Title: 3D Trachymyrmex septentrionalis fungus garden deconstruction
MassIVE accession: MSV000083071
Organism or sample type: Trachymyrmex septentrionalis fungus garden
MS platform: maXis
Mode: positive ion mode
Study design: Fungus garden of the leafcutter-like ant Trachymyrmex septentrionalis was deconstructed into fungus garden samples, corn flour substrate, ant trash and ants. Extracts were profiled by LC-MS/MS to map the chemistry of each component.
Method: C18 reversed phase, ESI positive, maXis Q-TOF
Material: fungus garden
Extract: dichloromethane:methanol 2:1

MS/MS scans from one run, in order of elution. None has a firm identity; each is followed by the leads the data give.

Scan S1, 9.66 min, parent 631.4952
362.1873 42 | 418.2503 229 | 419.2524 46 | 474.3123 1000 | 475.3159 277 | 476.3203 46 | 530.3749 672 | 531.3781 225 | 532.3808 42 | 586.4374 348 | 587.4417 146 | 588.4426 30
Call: Ion formula probably C37H68NaO6+. A better scan would help confirm this. Some main peaks are unassigned, so the spectrum may be mixed.

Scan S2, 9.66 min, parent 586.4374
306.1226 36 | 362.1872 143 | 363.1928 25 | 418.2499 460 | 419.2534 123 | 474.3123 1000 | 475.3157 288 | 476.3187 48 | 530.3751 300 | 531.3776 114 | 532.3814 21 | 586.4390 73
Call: C36H61NO3P+; most likely C36H60NO3P as [M+H]+. No structure assigned. (p = 0.83).
Peak assignments: 586.4390 precursor; 530.3751 C32H53NO3P+ loss of C4H8; 474.3123 C28H45NO3P+ loss of C8H16; 418.2499 C24H37NO3P+ loss of C12H24; 362.1872 C20H29NO3P+
Possible structures for C36H60NO3P [M+H]+ (probability): CCCCN(CCCC)P(=O)(Oc1ccc(C(C)(C)C)cc1C(C)(C)C)Oc1ccc(C(C)(C)C)cc1C(C)(C)C (in silico): 11%; CC(C)(C)c1cc(C(C)(C)C)c(OP(N)(=O)Oc2c(C(C)(C)C)cc(C(C)(C)C)cc2C(C)(C)C)c(C(C)(C)C)c1 (in silico): 3%; not listed: 86%

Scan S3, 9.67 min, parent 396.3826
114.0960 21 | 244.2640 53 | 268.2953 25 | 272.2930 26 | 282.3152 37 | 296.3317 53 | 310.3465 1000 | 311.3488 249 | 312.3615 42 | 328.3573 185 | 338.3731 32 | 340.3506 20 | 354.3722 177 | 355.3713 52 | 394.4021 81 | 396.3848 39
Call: Ion formula probably C25H50NO2+. (p = 0.64).
Peak assignments: 396.3848 precursor; 354.3722 C23H48NO+ loss of C2H2O; 328.3573 C21H46NO+ loss of C4H4O; 312.3615 C21H46N+ loss of C4H4O2; 310.3465 C21H44N+ loss of C4H6O2; 296.3317 C20H42N+ loss of C5H8O2; 244.2640 C15H34NO+ loss of C10H16O

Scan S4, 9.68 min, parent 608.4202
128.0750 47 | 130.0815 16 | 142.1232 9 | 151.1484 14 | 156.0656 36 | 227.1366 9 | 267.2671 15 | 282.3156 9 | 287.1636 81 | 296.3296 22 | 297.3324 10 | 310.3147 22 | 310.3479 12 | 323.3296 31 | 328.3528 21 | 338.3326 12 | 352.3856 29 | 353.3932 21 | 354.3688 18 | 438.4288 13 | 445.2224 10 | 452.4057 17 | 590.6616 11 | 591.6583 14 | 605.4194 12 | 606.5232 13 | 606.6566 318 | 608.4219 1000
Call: Ion formula probably C36H60NNaO3P+. Another ion of the same compound would help confirm this.

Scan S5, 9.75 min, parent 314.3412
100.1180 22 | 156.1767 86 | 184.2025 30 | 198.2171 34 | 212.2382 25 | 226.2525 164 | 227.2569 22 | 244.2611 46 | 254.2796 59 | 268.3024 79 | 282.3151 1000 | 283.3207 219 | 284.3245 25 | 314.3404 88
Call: Ion formula probably C20H44NO+. A better scan would help confirm this. (p = 0.80).
Peak assignments: 314.3404 precursor; 282.3151 C19H40N+ loss of CH4O; 268.3024 C18H38N+ loss of C2H6O; 226.2525 C15H32N+ loss of C5H12O

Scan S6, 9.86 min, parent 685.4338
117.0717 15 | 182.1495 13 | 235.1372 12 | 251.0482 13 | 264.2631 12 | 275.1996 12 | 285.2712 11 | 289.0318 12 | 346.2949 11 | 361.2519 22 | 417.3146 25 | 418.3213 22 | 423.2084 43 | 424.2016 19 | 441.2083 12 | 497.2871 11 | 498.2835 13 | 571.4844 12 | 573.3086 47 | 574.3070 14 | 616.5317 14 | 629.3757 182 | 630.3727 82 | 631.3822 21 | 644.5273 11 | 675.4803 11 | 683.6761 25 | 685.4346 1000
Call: Ion formula probably C42H63NaO4P+. Another ion of the same compound would help confirm this. (p = 0.87).
Peak assignments: 685.4346 precursor; 629.3757 C38H55NaO4P+ loss of C4H8; 573.3086 C34H47NaO4P+ loss of C8H16

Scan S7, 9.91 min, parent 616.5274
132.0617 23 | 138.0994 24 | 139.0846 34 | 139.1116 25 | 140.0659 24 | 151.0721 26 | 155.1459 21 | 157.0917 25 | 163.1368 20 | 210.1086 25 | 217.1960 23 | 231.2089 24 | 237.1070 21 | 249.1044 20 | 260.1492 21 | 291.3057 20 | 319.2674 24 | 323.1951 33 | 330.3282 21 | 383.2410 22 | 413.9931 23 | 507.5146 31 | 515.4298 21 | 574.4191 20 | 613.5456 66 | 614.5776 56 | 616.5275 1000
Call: Ion formula probably C37H71NNaO4+. Another ion of the same compound would help confirm this.

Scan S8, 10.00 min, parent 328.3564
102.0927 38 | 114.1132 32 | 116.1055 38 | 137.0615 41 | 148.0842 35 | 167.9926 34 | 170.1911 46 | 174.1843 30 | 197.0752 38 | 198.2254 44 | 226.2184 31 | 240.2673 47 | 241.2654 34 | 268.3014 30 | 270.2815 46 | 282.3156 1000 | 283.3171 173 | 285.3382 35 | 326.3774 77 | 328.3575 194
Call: C21H46NO+; most likely C21H45NO as [M+H]+. No structure assigned. A better scan would help confirm this. (p = 0.84).
Peak assignments: 328.3575 precursor; 282.3156 C19H40N+ loss of C2H6O; 270.2815 C17H36NO+ loss of C4H10; 170.1911 C11H24N+ loss of C10H22O

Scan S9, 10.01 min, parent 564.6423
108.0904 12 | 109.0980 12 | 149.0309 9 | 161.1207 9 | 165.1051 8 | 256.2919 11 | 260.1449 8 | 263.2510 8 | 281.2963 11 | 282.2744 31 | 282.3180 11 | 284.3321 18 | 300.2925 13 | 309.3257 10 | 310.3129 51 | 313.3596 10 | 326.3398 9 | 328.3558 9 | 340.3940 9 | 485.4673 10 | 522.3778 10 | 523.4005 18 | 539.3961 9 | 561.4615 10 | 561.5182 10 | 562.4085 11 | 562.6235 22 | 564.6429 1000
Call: Ion formula probably C39H82N+. A better scan would help confirm this.

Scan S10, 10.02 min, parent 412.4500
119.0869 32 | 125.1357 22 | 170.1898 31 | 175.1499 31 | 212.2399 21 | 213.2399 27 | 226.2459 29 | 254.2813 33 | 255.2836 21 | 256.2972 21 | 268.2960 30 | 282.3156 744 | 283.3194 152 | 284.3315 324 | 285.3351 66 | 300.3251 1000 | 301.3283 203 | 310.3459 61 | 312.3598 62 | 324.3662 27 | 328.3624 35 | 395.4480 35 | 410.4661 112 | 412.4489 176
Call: Ion formula probably C27H58NO+. (p = 0.74).
Peak assignments: 412.4489 precursor; 310.3459 C21H44N+ loss of C6H14O; 300.3251 C19H42NO+ loss of C8H16; 284.3315 C19H42N+ loss of C8H16O; 282.3156 C19H40N+ loss of C8H18O

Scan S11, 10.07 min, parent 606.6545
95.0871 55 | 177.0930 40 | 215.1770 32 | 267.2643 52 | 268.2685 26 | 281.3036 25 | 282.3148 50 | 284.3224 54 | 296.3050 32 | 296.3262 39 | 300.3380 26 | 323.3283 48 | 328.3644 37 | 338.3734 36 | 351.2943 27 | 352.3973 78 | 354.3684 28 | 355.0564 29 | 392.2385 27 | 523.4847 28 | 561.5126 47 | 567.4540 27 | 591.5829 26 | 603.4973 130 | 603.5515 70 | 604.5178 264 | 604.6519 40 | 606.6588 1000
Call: Reads as siloxane background ion. A better scan would help confirm this. (p = 0.93)

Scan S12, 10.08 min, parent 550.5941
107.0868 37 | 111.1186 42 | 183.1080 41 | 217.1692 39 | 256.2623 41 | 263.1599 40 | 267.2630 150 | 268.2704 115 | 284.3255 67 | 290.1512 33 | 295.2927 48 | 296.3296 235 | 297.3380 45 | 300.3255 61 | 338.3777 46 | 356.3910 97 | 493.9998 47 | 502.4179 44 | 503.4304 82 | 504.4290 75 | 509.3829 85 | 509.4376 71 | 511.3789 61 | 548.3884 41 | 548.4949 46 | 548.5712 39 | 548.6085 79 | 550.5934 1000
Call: Ion formula probably C37H76NO+. A better scan would help confirm this.

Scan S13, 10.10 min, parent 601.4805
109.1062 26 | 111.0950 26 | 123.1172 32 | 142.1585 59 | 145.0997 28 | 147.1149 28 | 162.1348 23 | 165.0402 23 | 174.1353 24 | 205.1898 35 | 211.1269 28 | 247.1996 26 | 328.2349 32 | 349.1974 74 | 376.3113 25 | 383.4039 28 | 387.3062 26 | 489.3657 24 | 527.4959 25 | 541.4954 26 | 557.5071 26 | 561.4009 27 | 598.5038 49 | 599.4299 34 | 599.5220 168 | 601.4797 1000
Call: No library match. No confident formula. By mass alone: 142.1585 C9H20N+, 123.1172 C9H15+.

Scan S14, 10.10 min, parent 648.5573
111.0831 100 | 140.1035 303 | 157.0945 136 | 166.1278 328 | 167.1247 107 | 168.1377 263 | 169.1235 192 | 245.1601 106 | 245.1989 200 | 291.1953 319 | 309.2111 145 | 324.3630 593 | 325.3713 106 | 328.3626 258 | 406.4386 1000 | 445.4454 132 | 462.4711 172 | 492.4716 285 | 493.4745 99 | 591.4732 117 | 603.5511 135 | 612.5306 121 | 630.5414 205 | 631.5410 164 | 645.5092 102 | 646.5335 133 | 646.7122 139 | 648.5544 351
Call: Ion formula probably C40H74NO5+.

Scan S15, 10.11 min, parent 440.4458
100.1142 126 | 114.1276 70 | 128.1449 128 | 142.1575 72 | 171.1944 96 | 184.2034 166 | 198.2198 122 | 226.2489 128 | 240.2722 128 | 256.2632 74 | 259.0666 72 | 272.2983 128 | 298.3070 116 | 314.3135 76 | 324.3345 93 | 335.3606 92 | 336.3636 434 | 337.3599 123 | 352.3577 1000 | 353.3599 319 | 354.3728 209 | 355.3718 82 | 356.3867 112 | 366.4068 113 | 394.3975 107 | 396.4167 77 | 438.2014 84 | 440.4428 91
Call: Ion formula probably C28H58NO2+. (p = 0.72).
Peak assignments: 440.4428 precursor; 354.3728 C23H48NO+ loss of C5H10O; 352.3577 C23H46NO+ loss of C5H12O; 336.3636 C23H46N+ loss of C5H12O2; 256.2632 C16H34NO+ loss of C12H24O; 128.1449 C8H18N+; 114.1276 C7H16N+

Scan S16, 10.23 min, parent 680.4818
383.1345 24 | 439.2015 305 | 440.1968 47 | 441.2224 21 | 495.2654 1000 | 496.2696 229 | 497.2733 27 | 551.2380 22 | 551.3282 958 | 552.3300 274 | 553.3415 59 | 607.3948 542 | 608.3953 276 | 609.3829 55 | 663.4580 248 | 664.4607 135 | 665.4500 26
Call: [M+NH4]+ of C42H63O4P, probably Tris(2,4-di-tert-butylphenyl)phosphate, CC(C)(C)c1ccc(OP(=O)(Oc2ccc(C(C)(C)C)cc2C(C)(C)C)Oc2ccc(C(C)(C)C)cc2C(C)(C)C)c(C(C)(C)C)c1. Likely class: Organic phosphoric acids and derivatives. (p = 0.84).
Peak assignments: 664.4607 C42H65O4P+•; 663.4580 C42H64O4P+ loss of NH3; 607.3948 C38H56O4P+ loss of C4H11N; 551.3282 C34H48O4P+ loss of C8H19N; 495.2654 C30H40O4P+ loss of C12H27N
Possible structures for C42H63O4P [M+NH4]+ (probability): Tris(2,4-di-tert-butylphenyl)phosphate, CC(C)(C)c1ccc(OP(=O)(Oc2ccc(C(C)(C)C)cc2C(C)(C)C)Oc2ccc(C(C)(C)C)cc2C(C)(C)C)c(C(C)(C)C)c1: 84%; not listed: 16%

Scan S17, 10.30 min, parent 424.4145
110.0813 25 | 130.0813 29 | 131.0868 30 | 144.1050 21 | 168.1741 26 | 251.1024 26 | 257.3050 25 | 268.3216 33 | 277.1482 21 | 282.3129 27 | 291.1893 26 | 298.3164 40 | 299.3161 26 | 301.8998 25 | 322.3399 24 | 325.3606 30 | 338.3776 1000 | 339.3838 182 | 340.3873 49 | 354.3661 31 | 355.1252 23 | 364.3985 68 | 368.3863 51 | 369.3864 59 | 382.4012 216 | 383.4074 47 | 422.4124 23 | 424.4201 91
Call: The ion is C27H54NO2+. A better scan would help confirm this. (p = 0.96).
Peak assignments: 424.4201 precursor; 338.3776 C23H48N+ loss of C4H6O2

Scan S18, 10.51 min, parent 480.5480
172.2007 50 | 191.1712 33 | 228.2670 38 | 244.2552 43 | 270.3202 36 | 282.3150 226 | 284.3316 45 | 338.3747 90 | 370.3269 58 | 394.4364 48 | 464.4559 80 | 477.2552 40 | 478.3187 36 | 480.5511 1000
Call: Ion formula probably C33H70N+. A better scan would help confirm this.

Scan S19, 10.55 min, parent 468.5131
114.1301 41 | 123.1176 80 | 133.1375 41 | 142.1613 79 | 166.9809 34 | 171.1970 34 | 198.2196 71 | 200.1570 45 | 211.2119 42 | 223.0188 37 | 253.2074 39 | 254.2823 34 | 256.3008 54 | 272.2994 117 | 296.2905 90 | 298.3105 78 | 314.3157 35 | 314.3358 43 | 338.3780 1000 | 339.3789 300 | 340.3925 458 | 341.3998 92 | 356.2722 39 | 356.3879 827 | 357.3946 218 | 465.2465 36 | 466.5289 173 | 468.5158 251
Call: Ion formula probably C31H66NO+. (p = 0.52).
Peak assignments: 468.5158 precursor; 356.3879 C23H50NO+ loss of C8H16; 338.3780 C23H48N+ loss of C8H18O; 298.3105 C19H40NO+ loss of C12H26; 256.3008 C17H38N+; 123.1176 C9H15+
